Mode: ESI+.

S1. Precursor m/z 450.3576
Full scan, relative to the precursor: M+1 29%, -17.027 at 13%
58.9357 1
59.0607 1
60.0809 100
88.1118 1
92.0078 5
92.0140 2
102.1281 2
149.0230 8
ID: Ion formula C27H48NO4+; adduct and structure open. This scan alone may not settle the call. Retention 28.8 min. Energy setting: 30.
Peak assignments: 149.0230 = C8H5O3+ | 60.0809 = C3H10N+

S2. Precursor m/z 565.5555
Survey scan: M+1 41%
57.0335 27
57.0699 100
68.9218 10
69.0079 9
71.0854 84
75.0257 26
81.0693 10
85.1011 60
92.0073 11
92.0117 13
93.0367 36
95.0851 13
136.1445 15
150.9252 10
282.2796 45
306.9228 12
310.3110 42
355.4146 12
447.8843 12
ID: Formula candidates: C37H73O3+ (42% of fragment height). If right, neutral C37H72O3, [M+H]+. If C37H73O3+: main product ions: 95.0851 C7H11+, 85.1011 C6H13+, 81.0693 C6H9+, 71.0854 C5H11+, 57.0699 C4H9+, 57.0335 C3H5O+. Retention 28.9 min. Energy setting: 30.

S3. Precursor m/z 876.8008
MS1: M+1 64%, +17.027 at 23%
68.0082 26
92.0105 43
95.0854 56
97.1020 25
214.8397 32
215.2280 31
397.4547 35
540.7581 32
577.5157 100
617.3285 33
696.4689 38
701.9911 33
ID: Tentative composition C55H106NO6+. Retention 28.8 min. Energy setting: 30.

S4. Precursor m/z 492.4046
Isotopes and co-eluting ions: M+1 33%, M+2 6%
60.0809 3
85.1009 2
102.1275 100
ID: Tentative composition C30H54NO4+. Retention 28.8 min. Energy setting: 30.

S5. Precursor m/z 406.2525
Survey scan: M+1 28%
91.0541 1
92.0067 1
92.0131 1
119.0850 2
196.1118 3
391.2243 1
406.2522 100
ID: Tentatively diAMS, CC(C)(c1ccccc1)c1ccc(Nc2ccc(C(C)(C)c3ccccc3)cc2)cc1 (C30H31N, [M+H]+). Likely class: Benzene and substituted derivatives. Retention 28.8 min. Energy setting: 30.
Candidates for C30H31N [M+H]+, with the chance of each: diAMS, CC(C)(c1ccccc1)c1ccc(Nc2ccc(C(C)(C)c3ccccc3)cc2)cc1, p=0.68 | none of these, p=0.32
Peak assignments: 406.2522 = C30H32N+ (precursor) | 196.1118 = C14H14N+ | 119.0850 = C9H11+ | 91.0541 = C7H7+

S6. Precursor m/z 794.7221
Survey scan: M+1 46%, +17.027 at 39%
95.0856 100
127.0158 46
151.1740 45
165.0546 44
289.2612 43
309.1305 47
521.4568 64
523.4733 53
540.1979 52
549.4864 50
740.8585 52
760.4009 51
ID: Ion formula C49H96NO6+; adduct and structure open. Retention 28.8 min. Energy setting: 30.

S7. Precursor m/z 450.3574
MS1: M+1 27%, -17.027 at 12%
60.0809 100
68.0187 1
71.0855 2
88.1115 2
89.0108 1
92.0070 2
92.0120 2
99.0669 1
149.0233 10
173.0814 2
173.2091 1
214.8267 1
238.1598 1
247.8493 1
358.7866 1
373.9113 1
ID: Ion formula C27H48NO4+; adduct and structure open. This scan alone may not settle the call. Retention 28.9 min. Energy setting: 30.
Peak assignments: 149.0233 = C8H5O3+ | 60.0809 = C3H10N+

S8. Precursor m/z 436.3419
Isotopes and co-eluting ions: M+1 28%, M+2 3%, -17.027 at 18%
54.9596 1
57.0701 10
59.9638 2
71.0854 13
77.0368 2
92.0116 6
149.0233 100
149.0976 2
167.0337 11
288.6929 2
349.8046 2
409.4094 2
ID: C26H46NO4+; most likely C26H42O4 as [M+NH4]+. No structure assigned. Likely class: Benzene and substituted derivatives. Retention 28.8 min. Energy setting: 30.
Candidates for C26H42O4 [M+NH4]+, with the chance of each: Dinonyl phthalate, CCCCCCCCCOC(=O)c1ccccc1C(=O)OCCCCCCCCC, p=0.11 | Octyl decyl phthalate, CCCCCCCCCCOC(=O)c1ccccc1C(=O)OCCCCCCCC, p=0.05 | 1-O-heptyl 2-O-undecyl benzene-1,2-dicarboxylate, CCCCCCCCCCCOC(=O)c1ccccc1C(=O)OCCCCCCC, p=0.04 | bis(2-ethylheptyl) benzene-1,2-dicarboxylate, CCCCCC(CC)COC(=O)c1ccccc1C(=O)OCC(CC)CCCCC, p=0.03 | none of these, p=0.77
Peak assignments: 167.0337 = C8H7O4+ | 149.0233 = C8H5O3+ | 71.0854 = C5H11+ | 57.0701 = C4H9+

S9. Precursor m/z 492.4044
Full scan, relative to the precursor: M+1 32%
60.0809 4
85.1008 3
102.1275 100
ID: Tentative composition C30H54NO4+. Retention 28.9 min. Energy setting: 30.

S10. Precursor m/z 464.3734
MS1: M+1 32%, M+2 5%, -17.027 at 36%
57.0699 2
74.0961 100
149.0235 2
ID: Tentative composition C28H50NO4+. Retention 28.9 min. Energy setting: 30.
Peak assignments: 74.0961 = C4H12N+

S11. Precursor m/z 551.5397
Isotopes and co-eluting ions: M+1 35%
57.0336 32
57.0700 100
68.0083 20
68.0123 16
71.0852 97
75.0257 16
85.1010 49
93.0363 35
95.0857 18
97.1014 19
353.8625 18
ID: Formula candidates: C36H71O3+ (65% of fragment height). If right, neutral C36H70O3, [M+H]+. If C36H71O3+: fragments: 97.1014 C7H13+, 95.0857 C7H11+, 85.1010 C6H13+, 71.0852 C5H11+, 57.0700 C4H9+, 57.0336 C3H5O+. Retention 28.8 min. Energy setting: 30.

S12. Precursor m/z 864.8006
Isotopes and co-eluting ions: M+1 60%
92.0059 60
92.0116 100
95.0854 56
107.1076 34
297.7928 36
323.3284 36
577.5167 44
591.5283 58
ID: Tentative composition C54H106NO6+. Retention 28.8 min. Energy setting: 30.

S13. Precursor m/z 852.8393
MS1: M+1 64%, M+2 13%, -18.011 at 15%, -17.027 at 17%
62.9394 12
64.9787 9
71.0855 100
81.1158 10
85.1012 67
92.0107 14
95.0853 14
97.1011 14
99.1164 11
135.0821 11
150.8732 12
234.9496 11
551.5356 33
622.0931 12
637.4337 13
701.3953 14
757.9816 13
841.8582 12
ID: C54H110NO5+; most likely C54H106O5 as [M+NH4]+. No structure assigned. This scan alone may not settle the call. Retention 28.9 min. Energy setting: 30.
Peak assignments: 99.1164 = C7H15+ | 97.1011 = C7H13+ | 95.0853 = C7H11+ | 85.1012 = C6H13+ | 71.0855 = C5H11+

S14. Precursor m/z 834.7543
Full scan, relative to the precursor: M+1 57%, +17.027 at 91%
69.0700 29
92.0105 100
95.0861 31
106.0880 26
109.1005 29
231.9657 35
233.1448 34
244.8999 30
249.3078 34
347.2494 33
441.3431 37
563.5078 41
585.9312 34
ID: Ion formula C52H100NO6+; adduct and structure open. Retention 28.8 min. Energy setting: 30.

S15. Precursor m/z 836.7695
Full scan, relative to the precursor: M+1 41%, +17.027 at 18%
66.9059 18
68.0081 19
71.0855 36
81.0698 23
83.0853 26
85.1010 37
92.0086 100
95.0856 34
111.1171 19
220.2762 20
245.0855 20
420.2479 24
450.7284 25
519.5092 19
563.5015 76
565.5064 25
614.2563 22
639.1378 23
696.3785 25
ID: Ion formula C52H102NO6+; adduct and structure open. Retention 28.8 min. Energy setting: 30.

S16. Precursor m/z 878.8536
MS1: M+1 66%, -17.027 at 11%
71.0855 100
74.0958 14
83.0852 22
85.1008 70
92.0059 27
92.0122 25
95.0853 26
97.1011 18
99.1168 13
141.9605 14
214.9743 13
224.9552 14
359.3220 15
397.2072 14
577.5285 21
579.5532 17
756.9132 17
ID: Tentative composition C56H112NO5+. Retention 28.9 min. Energy setting: 30.
Peak assignments: 99.1168 = C7H15+ | 97.1011 = C7H13+ | 95.0853 = C7H11+ | 85.1008 = C6H13+ | 83.0852 = C6H11+ | 71.0855 = C5H11+

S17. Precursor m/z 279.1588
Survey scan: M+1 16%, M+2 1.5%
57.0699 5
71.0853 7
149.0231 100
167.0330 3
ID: Tentatively MEHP, CCCCC(CC)COC(=O)c1ccccc1C(=O)O (C16H22O4, [M+H]+). Likely class: Benzene and substituted derivatives. Retention 28.9 min. Energy setting: 30.
Candidates for C16H22O4 [M+H]+, with the chance of each: MEHP, CCCCC(CC)COC(=O)c1ccccc1C(=O)O, p=0.66 | Octyl hydrogen phthalate, CCCCCCCCOC(=O)c1ccccc1C(=O)O, p=0.04 | none of these, p=0.30
Peak assignments: 149.0231 = C8H5O3+ loss of C8H18O | 71.0853 = C5H11+ | 57.0699 = C4H9+

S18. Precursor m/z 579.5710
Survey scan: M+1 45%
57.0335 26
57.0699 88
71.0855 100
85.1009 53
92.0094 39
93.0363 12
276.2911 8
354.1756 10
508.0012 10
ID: Formula candidates: C38H75O3+ (63% of fragment height). If right, neutral C38H74O3, [M+H]+. If C38H75O3+: peaks explained: 85.1009 C6H13+, 71.0855 C5H11+, 57.0699 C4H9+, 57.0335 C3H5O+. Retention 28.9 min. Energy setting: 30.

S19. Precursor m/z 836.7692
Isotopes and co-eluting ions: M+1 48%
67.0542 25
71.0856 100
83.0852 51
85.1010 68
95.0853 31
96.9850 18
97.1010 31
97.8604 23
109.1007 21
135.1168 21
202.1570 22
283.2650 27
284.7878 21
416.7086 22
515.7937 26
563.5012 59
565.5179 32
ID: Tentative composition C52H102NO6+. Retention 28.9 min. Energy setting: 30.
Peak assignments: 565.5179 = C36H69O4+ | 563.5012 = C36H67O4+ | 135.1168 = C10H15+ | 109.1007 = C8H13+ | 97.1010 = C7H13+ | 95.0853 = C7H11+ | 85.1010 = C6H13+ | 83.0852 = C6H11+ | 71.0856 = C5H11+ | 67.0542 = C5H7+

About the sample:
Organism: Mus musculus
Instrument: Thermo Q Exactive Orbitrap
Material: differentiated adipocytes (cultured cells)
Time: 96 h
Strain: 3T3-L1
Dose: 100 uM
Genotype: wild type
Treatment: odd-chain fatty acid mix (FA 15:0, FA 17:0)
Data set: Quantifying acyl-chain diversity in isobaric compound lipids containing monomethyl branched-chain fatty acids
